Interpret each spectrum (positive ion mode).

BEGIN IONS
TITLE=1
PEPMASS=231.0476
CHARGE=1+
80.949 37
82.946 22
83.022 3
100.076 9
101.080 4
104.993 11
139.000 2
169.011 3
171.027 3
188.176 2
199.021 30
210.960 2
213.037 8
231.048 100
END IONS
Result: Likely formula C7H12O7 ([M+Na]+, ion C7H12NaO7+). Observed at 0.3 min.

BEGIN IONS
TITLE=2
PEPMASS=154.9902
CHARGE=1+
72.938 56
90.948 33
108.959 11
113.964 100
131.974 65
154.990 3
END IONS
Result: Likely inorganic or metal-containing ion. Observed at 0.2 min.

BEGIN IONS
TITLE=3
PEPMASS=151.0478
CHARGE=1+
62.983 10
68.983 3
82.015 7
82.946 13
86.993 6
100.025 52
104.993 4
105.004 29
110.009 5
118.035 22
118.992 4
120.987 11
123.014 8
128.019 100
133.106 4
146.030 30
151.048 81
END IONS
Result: Composition C5H8N2NaO2+; not identified further. This ion alone may not settle the call. Much of the strong signal is not assigned to this ion. Observed at 0.4 min.

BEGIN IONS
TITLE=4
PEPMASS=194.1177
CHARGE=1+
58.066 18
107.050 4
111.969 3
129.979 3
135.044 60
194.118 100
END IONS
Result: Tentatively (4-carboxyphenyl)methyl-trimethylazanium, C[N+](C)(C)Cc1ccc(C(=O)O)cc1 (C11H16NO2, [M]+). Observed at 0.1 min.
Ranked candidates for C11H16NO2 [M]+: 58% (4-carboxyphenyl)methyl-trimethylazanium, C[N+](C)(C)Cc1ccc(C(=O)O)cc1; 6% (3-carboxyphenyl)methyl-trimethylazanium, C[N+](C)(C)Cc1cccc(C(=O)O)c1; 36% something else
Fragment ions: m/z 194.118 C11H16NO2+ precursor; m/z 135.044 C8H7O2+ (loss of C3H9N); m/z 107.050 C7H7O+ (loss of C4H9NO); m/z 58.066 C3H8N+

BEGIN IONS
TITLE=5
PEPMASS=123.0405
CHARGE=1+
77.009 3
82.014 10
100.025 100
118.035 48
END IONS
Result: Likely magnesium adduct ion: MgC4H7N2O+. Observed at 0.2 min.

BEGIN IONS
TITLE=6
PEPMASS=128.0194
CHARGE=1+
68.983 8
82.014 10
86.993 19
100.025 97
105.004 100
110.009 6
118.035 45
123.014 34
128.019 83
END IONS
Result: Likely magnesium adduct ion: MgC3H6NO3+. Observed at 0.2 min.

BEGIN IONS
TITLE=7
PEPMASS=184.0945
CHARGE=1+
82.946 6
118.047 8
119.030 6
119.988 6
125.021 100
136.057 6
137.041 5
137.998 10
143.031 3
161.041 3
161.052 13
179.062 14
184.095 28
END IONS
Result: Likely Carnitine, C[N+](C)(C)CC(O)CC(=O)O (C7H15NO3, [M+Na]+). Observed at 0.3 min.
Ranked candidates for C7H16NO3 [M+Na]+: 78% Carnitine, C[N+](C)(C)CC(O)CC(=O)O; 22% something else
Fragment ions: m/z 184.095 C7H15NNaO3+ precursor; m/z 125.021 C4H6NaO3+ (loss of C3H9N)

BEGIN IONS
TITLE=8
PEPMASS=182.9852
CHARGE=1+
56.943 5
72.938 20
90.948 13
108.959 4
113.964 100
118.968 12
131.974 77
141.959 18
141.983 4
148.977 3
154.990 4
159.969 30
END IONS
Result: Likely inorganic or metal-containing ion. Observed at 0.1 min.

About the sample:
Organism or sample type: Homo sapiens
Acquired on: Q Exactive
This injection: material: cerebrospinal fluid; method: C18 reverse phase, positive mode, Q Exactive; clinical group: healthy; extract: methanol-water (4:1)
Data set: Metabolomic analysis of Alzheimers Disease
